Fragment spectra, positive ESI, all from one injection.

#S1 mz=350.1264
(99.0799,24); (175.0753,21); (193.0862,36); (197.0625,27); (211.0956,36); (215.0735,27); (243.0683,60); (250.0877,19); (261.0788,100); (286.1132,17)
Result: Tentative formulas, best first: C14H24NO7S+ (89% of fragment height). Retention time: 246 s.

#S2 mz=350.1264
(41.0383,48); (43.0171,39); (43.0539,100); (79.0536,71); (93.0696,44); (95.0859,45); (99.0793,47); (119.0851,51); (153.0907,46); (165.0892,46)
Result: By mass alone: 119.0851 C9H11+, 95.0859 C7H11+, 93.0696 C7H9+, 79.0536 C6H7+, 43.0539 C3H7+, 43.0171 C2H3O+, 41.0383 C3H5+. Tentative formulas, best first: C14H24NO7S+ (90% of fragment height). Retention time: 246 s.

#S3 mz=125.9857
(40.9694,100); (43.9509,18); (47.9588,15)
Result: Likely inorganic or metal-containing ion. A better scan would help confirm this. Confidence 0.73. Retention time: 246 s.

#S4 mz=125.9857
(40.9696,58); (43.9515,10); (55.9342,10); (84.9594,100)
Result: Likely inorganic or metal-containing ion. Confidence 0.80. Retention time: 247 s.

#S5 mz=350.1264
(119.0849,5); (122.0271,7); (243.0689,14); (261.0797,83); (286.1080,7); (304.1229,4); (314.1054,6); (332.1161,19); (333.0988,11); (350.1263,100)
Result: Best ion formula, uncertain: C14H24NO7S+. Confidence 0.60. Retention time: 247 s.
Annotated peaks: 350.1263: precursor; 333.0988: C14H21O7S+ (loss of NH3); 332.1161: C14H22NO6S+ (loss of H2O); 314.1054: C14H20NO5S+ (loss of 2 H2O); 304.1229: C13H22NO5S+ (loss of CH2O2); 261.0797: C11H17O5S+ (loss of C3H7NO2); 243.0689: C11H15O4S+; 122.0271: C3H8NO2S+; 119.0849: C9H11+

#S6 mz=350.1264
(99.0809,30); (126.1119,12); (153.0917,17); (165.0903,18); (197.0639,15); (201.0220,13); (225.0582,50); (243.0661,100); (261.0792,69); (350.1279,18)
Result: By mass alone: 153.0917 C9H13O2+, 99.0809 C6H11O+. Retention time: 247 s.

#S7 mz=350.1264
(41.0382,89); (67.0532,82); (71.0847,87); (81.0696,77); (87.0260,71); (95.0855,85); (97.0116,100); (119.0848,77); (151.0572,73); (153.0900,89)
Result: By mass alone: 119.0848 C9H11+, 95.0855 C7H11+, 81.0696 C6H9+, 71.0847 C5H11+, 41.0382 C3H5+. Tentative formulas, best first: C14H24NO7S+ (92% of fragment height). Retention time: 247 s.

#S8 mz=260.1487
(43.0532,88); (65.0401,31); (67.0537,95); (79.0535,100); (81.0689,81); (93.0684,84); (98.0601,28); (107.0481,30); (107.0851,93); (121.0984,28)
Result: Best ion formula, uncertain: C12H22NO5+. Confidence 0.80. Retention time: 248 s.
Annotated peaks: 107.0851: C8H11+; 107.0481: C7H7O+; 98.0601: C5H8NO+; 81.0689: C6H9+; 79.0535: C6H7+; 67.0537: C5H7+; 43.0532: C3H7+

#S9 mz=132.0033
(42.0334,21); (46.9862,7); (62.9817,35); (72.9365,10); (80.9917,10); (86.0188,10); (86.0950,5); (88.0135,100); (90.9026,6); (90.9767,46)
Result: Likely salt cluster ion: C3H4NO2Na2+. A better scan would help confirm this. Confidence 0.95. Retention time: 248 s.

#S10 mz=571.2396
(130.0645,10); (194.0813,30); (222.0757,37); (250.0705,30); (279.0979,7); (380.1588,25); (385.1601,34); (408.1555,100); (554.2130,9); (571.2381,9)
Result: [M+H]+ of C28H34N4O9; a weak lead is TMC-2A, COc1c(O)cc2c(c1O)CN(C(=O)C(N)Cc1c[nH]c3ccccc13)C(C(=O)NC(CC(CO)CO)C(=O)O)C2 or something close to it. Confidence 0.64. Retention time: 249 s.
Annotated peaks: 571.2381: precursor; 554.2130: C28H32N3O9+ (loss of NH3); 408.1555: C22H22N3O5+; 385.1601: C17H25N2O8+; 380.1588: C21H22N3O4+; 279.0979: C13H15N2O5+; 250.0705: C12H12NO5+; 222.0757: C11H12NO4+; 194.0813: C10H12NO3+; 130.0645: C9H8N+
Possible structures for C28H34N4O9 [M+H]+ (probability): TMC-2A, COc1c(O)cc2c(c1O)CN(C(=O)C(N)Cc1c[nH]c3ccccc13)C(C(=O)NC(CC(CO)CO)C(=O)O)C2: 0.64; something else: 0.36

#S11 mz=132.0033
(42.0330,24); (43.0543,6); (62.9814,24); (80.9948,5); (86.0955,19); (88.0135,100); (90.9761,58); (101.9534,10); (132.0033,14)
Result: Likely salt cluster ion: C3H4NO2Na2+. A better scan would help confirm this. Confidence 0.95. Retention time: 249 s.

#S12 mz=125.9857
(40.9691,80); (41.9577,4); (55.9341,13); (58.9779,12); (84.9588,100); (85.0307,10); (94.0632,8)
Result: Likely inorganic or metal-containing ion. Confidence 0.80. Retention time: 250 s.

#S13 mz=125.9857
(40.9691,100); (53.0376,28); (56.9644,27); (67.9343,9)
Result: Likely inorganic or metal-containing ion. A better scan would help confirm this. Confidence 0.65. Retention time: 250 s.

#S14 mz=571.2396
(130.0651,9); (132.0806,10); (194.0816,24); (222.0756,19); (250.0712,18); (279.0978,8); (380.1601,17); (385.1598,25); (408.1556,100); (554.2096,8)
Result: [M+H]+ of C28H34N4O9; a weak lead is TMC-2A, COc1c(O)cc2c(c1O)CN(C(=O)C(N)Cc1c[nH]c3ccccc13)C(C(=O)NC(CC(CO)CO)C(=O)O)C2 or something close to it. Confidence 0.64. Retention time: 250 s.
Annotated peaks: 554.2096: C28H32N3O9+ (loss of NH3); 408.1556: C22H22N3O5+; 385.1598: C17H25N2O8+; 380.1601: C21H22N3O4+; 279.0978: C13H15N2O5+; 250.0712: C12H12NO5+; 222.0756: C11H12NO4+; 194.0816: C10H12NO3+; 132.0806: C9H10N+; 130.0651: C9H8N+
Possible structures for C28H34N4O9 [M+H]+ (probability): TMC-2A, COc1c(O)cc2c(c1O)CN(C(=O)C(N)Cc1c[nH]c3ccccc13)C(C(=O)NC(CC(CO)CO)C(=O)O)C2: 0.64; something else: 0.36

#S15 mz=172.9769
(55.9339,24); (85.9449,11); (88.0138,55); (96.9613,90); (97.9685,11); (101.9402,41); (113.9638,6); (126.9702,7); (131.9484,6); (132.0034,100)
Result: Likely inorganic or metal-containing ion. Confidence 0.80. Retention time: 251 s.

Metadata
Sample origin: Aspergillus section Flavi
Instrument: Agilent Quadrupole Time-of-Flight LC/MS
Sample metadata: material: agar culture plugs; time: 7 days; extract: isopropanol:ethyl acetate (1:3) with 1% formic acid; medium: Czapek yeast agar (CYA)
Project: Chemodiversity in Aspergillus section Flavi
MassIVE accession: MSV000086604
